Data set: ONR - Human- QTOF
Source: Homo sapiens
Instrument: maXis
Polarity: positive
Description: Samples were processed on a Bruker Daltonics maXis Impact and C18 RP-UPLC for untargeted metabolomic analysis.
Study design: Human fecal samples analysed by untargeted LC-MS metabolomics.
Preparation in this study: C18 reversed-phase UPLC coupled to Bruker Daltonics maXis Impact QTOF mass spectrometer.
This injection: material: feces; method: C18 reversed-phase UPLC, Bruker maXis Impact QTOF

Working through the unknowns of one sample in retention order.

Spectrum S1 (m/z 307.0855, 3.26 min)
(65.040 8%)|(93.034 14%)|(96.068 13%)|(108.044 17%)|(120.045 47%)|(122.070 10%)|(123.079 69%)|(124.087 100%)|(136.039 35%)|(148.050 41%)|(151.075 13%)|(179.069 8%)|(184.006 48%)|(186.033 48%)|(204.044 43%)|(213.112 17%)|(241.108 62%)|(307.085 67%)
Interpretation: [M+H]+ of C13H14N4O3S, probably Cc1cc(C)nc(NS(=O)(=O)c2ccc(NC=O)cc2)n1. Class: Benzene and substituted derivatives. (p = 0.72).
Peak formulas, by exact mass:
307.085 precursor
241.108 C13H13N4O+ (loss of H2O2S)
213.112 C12H13N4+ (loss of CH2O3S)
204.044 C6H10N3O3S+
186.033 C6H8N3O2S+ (piece *S(=O)(=O)Nc1nc(C)cc(C)n1)
184.006 C7H6NO3S+ (piece *S(=O)(=O)c1ccc(NC=O)cc1)
179.069 C10H11O3+
151.075 C9H11O2+
148.050 C7H6N3O+
136.039 C7H6NO2+
124.087 C6H10N3+ (piece *Nc1nc(C)cc(C)n1)
123.079 C6H9N3+•
122.070 C6H8N3+ (piece *Nc1nc(C)cc(C)n1)
120.045 C7H6NO+ (piece *c1ccc(NC=O)cc1)
108.044 C6H6NO+
93.034 C6H5O+
Chance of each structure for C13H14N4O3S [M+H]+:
Cc1cc(C)nc(NS(=O)(=O)c2ccc(NC=O)cc2)n1 (0.72)
other (0.28)

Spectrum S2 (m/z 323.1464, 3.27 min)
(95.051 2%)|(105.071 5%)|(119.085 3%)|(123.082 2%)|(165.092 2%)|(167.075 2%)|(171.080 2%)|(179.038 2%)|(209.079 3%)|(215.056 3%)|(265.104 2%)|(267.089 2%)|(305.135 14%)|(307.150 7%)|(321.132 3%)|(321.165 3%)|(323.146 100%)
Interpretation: Best ion formula, uncertain: C15H24NaO6+. (p = 0.82).
Peak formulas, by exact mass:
323.146 precursor
305.135 C15H22NaO5+ (loss of H2O)
265.104 C12H18NaO5+ (loss of C3H6O)
215.056 C9H11O6+
209.079 C9H14NaO4+
171.080 C12H11O+
165.092 C10H13O2+
119.085 C9H11+

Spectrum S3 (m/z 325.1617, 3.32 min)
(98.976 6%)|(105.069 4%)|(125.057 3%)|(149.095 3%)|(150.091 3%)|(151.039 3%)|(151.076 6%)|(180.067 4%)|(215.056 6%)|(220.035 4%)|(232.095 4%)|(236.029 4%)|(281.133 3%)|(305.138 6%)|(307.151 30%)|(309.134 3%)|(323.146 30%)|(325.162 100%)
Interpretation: Ion formula C15H26NaO6+; adduct and structure open. This scan alone may not settle the call.

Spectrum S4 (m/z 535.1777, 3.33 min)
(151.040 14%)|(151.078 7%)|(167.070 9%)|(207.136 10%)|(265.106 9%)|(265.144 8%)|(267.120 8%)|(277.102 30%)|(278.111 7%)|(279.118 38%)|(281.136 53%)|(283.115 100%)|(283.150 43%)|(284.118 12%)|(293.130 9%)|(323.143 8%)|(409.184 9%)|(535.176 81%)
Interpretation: Candidate ion formulas, none certain: C21H31N2O14+ (score 0.13, explains 97%).

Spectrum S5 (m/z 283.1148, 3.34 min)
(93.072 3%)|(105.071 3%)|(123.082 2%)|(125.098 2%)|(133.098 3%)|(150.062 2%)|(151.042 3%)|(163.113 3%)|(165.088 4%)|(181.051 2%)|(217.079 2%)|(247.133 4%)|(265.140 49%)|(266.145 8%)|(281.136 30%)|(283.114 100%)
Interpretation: Fragments with one fitting formula: 105.071 C8H9+.

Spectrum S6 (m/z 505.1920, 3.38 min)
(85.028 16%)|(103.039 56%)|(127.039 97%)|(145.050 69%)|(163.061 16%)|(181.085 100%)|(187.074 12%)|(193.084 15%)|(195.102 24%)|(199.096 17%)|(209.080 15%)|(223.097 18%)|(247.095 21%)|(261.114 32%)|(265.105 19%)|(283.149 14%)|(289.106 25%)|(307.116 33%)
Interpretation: C22H33O13+; most likely C22H32O13 as [M+H]+. No structure assigned. (p = 0.89).
Peak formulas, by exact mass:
307.116 C16H19O6+
261.114 C15H17O4+
247.095 C14H15O4+
223.097 C12H15O4+
209.080 C11H13O4+
199.096 C10H15O4+
195.102 C11H15O3+
181.085 C10H13O3+
163.061 C6H11O5+
145.050 C6H9O4+
127.039 C6H7O3+
103.039 C4H7O3+
85.028 C4H5O2+

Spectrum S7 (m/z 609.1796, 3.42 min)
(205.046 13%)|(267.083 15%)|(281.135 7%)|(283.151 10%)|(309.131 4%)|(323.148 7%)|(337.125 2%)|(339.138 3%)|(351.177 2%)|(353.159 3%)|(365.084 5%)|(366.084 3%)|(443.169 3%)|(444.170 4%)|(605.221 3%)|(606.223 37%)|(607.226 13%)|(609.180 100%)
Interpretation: C26H34NaO15+; most likely C26H34O15 as [M+Na]+. No structure assigned. (p = 0.95).
Peak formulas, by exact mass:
609.180 precursor
339.138 C24H19O2+
337.125 C15H22NaO7+
283.151 C13H24NaO5+
267.083 C11H16NaO6+
205.046 C9H10NaO4+
Chance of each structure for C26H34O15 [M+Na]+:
COc1cc(C(=O)OCC2OC(Oc3c(OC)cc(C(O)C(O)CO)cc3OC)C(O)C(O)C2O)cc(OC)c1O (in silico) (0.11)
COc1cc(C(=O)OCC2OC(OC(CO)C(O)c3cc(OC)c(O)c(OC)c3)C(O)C(O)C2O)cc(OC)c1O (0.10)
other (0.79)

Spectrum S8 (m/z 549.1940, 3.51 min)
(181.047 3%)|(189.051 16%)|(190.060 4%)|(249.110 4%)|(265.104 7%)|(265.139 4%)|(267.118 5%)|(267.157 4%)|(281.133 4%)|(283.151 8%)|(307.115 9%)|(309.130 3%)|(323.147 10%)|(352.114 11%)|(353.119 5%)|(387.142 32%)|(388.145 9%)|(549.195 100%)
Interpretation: Best ion formula, uncertain: C25H34NaO12+. (p = 0.83).
Peak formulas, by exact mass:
549.195 precursor
387.142 C19H24NaO7+
309.130 C14H22NaO6+
307.115 C14H20NaO6+
283.151 C13H24NaO5+
281.133 C22H17+
267.157 C13H24NaO4+
267.118 C21H15+
265.139 C13H22NaO4+
265.104 C12H18NaO5+
190.060 C9H11NaO3+•
189.051 C9H10NaO3+
181.047 C7H10NaO4+

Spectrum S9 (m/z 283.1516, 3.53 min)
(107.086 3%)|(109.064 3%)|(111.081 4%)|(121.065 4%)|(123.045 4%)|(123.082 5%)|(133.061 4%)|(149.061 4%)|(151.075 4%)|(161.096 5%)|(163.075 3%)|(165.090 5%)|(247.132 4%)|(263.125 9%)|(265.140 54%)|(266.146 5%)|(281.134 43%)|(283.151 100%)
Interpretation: Best ion formula, uncertain: C13H24NaO5+.

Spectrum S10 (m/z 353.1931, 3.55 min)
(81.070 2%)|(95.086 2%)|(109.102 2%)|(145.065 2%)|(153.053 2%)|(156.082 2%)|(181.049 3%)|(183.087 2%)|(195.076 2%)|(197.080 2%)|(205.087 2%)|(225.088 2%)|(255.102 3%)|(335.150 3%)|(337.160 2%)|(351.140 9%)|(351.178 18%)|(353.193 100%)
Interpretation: Best ion formula, uncertain: C17H30NaO6+. This scan alone may not settle the call.

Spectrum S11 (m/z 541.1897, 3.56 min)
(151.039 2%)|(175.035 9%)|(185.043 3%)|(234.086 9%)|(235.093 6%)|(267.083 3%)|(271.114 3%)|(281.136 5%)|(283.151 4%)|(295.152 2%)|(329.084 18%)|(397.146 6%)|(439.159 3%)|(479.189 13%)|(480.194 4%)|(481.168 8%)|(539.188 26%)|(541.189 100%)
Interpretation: C23H34NaO13+; most likely C23H34O13 as [M+Na]+. No structure assigned. Class: Saccharolipids. (p = 0.99).
Peak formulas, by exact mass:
541.189 precursor
481.168 C21H30NaO11+ (loss of C2H4O2)
479.189 C22H32NaO10+ (loss of CH2O3)
397.146 C17H26NaO9+
295.152 C14H24NaO5+
283.151 C13H24NaO5+
281.136 C13H22NaO5+
271.114 C11H20NaO6+
267.083 C11H16NaO6+
235.093 C11H16NaO4+
234.086 C11H15NaO4+•
185.043 C6H10NaO5+
175.035 C8H8NaO3+
151.039 C8H7O3+
Chance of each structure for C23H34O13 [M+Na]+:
COc1cc(CCCO)cc(OC)c1OC1OC(COC(=O)CC(C)(O)CC(=O)O)C(O)C(O)C1O (in silico) (0.15)
other (0.85)

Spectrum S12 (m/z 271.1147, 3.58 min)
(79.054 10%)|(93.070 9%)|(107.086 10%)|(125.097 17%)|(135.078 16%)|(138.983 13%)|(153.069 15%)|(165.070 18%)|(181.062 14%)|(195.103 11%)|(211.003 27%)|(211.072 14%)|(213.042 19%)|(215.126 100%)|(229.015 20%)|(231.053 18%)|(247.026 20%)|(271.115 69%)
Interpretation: Fragments with one fitting formula: 107.086 C8H11+, 93.070 C7H9+, 79.054 C6H7+.

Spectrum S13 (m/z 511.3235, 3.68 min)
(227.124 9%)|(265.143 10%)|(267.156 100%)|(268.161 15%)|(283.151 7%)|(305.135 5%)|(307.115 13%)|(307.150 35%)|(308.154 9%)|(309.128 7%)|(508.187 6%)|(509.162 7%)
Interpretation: Ion formula C26H48NaO8+; adduct and structure open. This scan alone may not settle the call. (p = 0.95).
Peak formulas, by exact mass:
307.150 C15H24NaO5+
283.151 C13H24NaO5+
267.156 C13H24NaO4+
227.124 C10H20NaO4+

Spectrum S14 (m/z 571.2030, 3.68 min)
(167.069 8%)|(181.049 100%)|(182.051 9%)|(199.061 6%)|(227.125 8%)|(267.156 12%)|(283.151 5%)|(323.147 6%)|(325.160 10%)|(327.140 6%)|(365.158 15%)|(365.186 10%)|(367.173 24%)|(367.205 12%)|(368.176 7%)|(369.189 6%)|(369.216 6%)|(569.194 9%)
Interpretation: Best ion formula, uncertain: C26H35O14+. (p = 0.51).
Peak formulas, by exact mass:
369.189 C19H29O7+
367.173 C19H27O7+
365.158 C19H25O7+
327.140 C23H19O2+
325.160 C24H21O+
323.147 C17H23O6+
199.061 C9H11O5+
181.049 C9H9O4+

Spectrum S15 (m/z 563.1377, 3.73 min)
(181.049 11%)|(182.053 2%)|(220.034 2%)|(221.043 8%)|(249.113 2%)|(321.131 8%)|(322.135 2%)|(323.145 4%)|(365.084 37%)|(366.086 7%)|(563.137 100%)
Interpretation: [M+Na]+ of C24H28O14; a weak lead is COc1cc(C(=O)OCC2OC(Oc3c(OC)cc(C(=O)O)cc3OC)C(O)C(O)C2O)cc(OC)c1O or something close to it. Class: Tannins. (p = 0.52).
Peak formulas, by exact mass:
563.137 precursor
249.113 C14H17O4+
181.049 C9H9O4+
Chance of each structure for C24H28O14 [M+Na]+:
COc1cc(C(=O)OCC2OC(Oc3c(OC)cc(C(=O)O)cc3OC)C(O)C(O)C2O)cc(OC)c1O (0.34)
COc1cc(C(=O)OCC2OC(OC(=O)c3cc(OC)c(O)c(OC)c3)C(O)C(O)C2O)cc(OC)c1O (0.14)
other (0.52)

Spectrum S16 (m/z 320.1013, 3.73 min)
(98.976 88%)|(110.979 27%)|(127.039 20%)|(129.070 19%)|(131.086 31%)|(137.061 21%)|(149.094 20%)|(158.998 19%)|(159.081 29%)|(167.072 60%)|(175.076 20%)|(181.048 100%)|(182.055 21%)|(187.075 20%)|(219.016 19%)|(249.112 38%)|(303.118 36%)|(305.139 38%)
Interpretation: Fragments with one fitting formula: 131.086 C10H11+, 129.070 C10H9+.

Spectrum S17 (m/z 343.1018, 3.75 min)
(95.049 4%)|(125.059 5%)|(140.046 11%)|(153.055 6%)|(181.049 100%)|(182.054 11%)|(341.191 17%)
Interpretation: [M+H-H2O]+ of C15H20O10; a weak lead is COc1cc(C(=O)OCC2OC(O)C(O)C(O)C2O)cc(OC)c1O or something close to it. (p = 0.51).
Peak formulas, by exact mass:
181.049 C9H9O4+
153.055 C8H9O3+
140.046 C7H8O3+•
125.059 C7H9O2+
95.049 C6H7O+
Chance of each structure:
COc1cc(C(=O)OCC2OC(O)C(O)C(O)C2O)cc(OC)c1O as [M+H-H2O]+ (0.43)
Benzoic acid + 1O, 2MeO, O-Hex, COc1cc(C(=O)OC2OC(CO)C(O)C(O)C2O)cc(OC)c1O as [M+H-H2O]+ (0.06)
COc1cc(C(=O)OC2C(O)OC(CO)C(O)C2O)cc(OC)c1O as [M+H-H2O]+ (0.05)
COc1cc(C(=O)OC2C(O)C(O)OC(CO)C2O)cc(OC)c1O as [M+H-H2O]+ (in silico) (0.05)
COc1cc2cc(OC)c1OC1OC(COC2=O)C(O)C(O)C1O as [M+H]+ (0.03)
other (0.38)

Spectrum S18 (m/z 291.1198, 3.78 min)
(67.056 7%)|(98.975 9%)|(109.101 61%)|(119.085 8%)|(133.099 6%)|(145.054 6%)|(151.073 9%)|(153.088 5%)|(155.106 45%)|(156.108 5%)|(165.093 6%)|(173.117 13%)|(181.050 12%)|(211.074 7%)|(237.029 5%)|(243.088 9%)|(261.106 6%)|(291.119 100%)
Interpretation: Best ion formula, uncertain: C14H20NaO5+. (p = 0.59).
Peak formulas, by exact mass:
291.119 precursor
181.050 C9H9O4+
173.117 C9H17O3+
155.106 C9H15O2+
153.088 C7H14NaO2+
151.073 C7H12NaO2+
119.085 C9H11+
109.101 C8H13+

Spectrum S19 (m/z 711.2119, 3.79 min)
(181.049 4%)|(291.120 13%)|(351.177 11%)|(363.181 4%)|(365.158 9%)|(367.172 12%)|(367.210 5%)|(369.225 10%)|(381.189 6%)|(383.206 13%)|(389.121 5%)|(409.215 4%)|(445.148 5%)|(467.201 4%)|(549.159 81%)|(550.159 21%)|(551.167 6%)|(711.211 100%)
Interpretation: C30H40NaO18+; most likely C30H40O18 as [M+Na]+. No structure assigned. Class: Tannins. This scan alone may not settle the call. (p = 0.86).
Peak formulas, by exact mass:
711.211 precursor
291.120 C14H20NaO5+
181.049 C9H9O4+
Chance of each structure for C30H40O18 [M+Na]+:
COc1cc(C(=O)OCC2OC(Oc3c(OC)cc(CO)cc3OC)C(O)C(O)C2O)cc(OC)c1OC1OC(CO)C(O)C(O)C1O (in silico) (0.12)
COc1cc(OC2OC(COC(=O)c3cc(OC)c(OC4OC(CO)C(O)C(O)C4O)c(OC)c3)C(O)C(O)C2O)cc(OC)c1OC (in silico) (0.05)
other (0.83)

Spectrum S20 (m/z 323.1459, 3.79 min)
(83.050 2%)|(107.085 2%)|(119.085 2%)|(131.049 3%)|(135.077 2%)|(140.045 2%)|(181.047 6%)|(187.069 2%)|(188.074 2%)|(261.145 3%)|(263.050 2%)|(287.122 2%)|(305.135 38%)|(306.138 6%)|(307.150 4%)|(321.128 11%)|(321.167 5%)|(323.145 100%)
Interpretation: Best ion formula, uncertain: C15H24NaO6+. This scan alone may not settle the call. (p = 0.86).
Peak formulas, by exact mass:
323.145 precursor
305.135 C15H22NaO5+ (loss of H2O)
261.145 C14H22NaO3+ (loss of CH2O3)
181.047 C7H10NaO4+
135.077 C7H12NaO+
131.049 C9H7O+
119.085 C9H11+
107.085 C8H11+
83.050 C5H7O+

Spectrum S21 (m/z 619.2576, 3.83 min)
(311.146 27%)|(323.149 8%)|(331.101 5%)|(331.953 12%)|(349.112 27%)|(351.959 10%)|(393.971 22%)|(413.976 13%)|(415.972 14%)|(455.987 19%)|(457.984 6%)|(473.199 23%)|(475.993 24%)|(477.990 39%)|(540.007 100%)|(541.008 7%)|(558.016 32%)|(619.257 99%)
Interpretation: Best ion formula, uncertain: C26H44NaO15+. Much of the strong signal is not assigned to this ion.

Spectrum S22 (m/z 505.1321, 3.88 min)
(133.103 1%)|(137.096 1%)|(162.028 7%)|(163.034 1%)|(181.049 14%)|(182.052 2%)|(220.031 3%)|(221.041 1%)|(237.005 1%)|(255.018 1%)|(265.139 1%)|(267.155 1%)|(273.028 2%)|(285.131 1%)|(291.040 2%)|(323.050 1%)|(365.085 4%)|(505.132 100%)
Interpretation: [M+Na]+ of C22H26O12; a weak lead is 4-Hydroxy-2-methoxyphenol 1-O-(6-O-syringoyl)glucoside, COc1cc(O)ccc1OC1OC(COC(=O)c2cc(OC)c(O)c(OC)c2)C(O)C(O)C1O or something close to it. Class: Tannins. (p = 0.52).
Peak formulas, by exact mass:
505.132 precursor
221.041 C9H10NaO5+
181.049 C9H9O4+
162.028 C7H7NaO3+•
137.096 C9H13O+
Chance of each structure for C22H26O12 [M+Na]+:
COc1cc(OC2OC(COC(=O)c3cc(OC)c(O)c(OC)c3)C(O)C(O)C2O)ccc1O (0.24)
4-Hydroxy-2-methoxyphenol 1-O-(6-O-syringoyl)glucoside, COc1cc(O)ccc1OC1OC(COC(=O)c2cc(OC)c(O)c(OC)c2)C(O)C(O)C1O (0.22)
other (0.54)

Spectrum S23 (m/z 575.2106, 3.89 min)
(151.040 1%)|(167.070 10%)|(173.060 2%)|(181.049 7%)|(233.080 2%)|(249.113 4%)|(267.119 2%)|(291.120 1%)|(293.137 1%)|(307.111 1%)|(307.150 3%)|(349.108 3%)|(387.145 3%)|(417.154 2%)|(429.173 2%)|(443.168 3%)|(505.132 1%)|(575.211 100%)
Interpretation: C27H36NaO12+; most likely C27H36O12 as [M+Na]+. No structure assigned. (p = 0.75).
Peak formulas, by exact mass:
575.211 precursor
505.132 C22H26NaO12+ (loss of C5H10)
443.168 C22H28NaO8+
387.145 C21H23O7+
349.108 C12H22NaO10+
267.119 C12H20NaO5+
249.113 C14H17O4+
181.049 C9H9O4+
173.060 C11H9O2+
167.070 C9H11O3+
151.040 C8H7O3+

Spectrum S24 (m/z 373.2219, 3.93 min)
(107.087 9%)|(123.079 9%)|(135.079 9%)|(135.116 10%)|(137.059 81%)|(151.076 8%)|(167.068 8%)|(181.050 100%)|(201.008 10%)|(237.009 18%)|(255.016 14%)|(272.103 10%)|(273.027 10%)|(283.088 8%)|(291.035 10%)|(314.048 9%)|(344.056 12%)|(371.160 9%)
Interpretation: C19H33O7+; most likely C19H32O7 as [M+H]+. No structure assigned. Class: Fatty Acyls. This scan alone may not settle the call. (p = 0.87).
Peak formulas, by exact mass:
181.050 C9H9O4+
151.076 C9H11O2+
137.059 C8H9O2+
135.116 C10H15+
135.079 C9H11O+
107.087 C8H11+
Chance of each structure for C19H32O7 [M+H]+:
CC1=CC(=O)CC(C)(C)C1CCC(C)OC1OC(CO)C(O)C(O)C1O (0.10)
other (0.90)

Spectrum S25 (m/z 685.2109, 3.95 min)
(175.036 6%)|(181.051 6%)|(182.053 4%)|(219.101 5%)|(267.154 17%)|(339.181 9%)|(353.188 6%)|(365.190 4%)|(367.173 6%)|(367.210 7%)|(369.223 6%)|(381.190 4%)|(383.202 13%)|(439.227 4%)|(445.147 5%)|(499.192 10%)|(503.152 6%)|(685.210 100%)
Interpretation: Best ion formula, uncertain: C32H38NaO15+. (p = 0.57).
Peak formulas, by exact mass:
685.210 precursor
499.192 C25H32NaO9+
175.036 C8H8NaO3+
Chance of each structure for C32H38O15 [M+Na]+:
Neooleuropein, CC=C1C(OC2OC(CO)C(O)C(O)C2O)OC=C(C(=O)OCCc2ccc(O)c(O)c2)C1CC(=O)OCCc1ccc(O)c(O)c1 (0.10)
other (0.90)
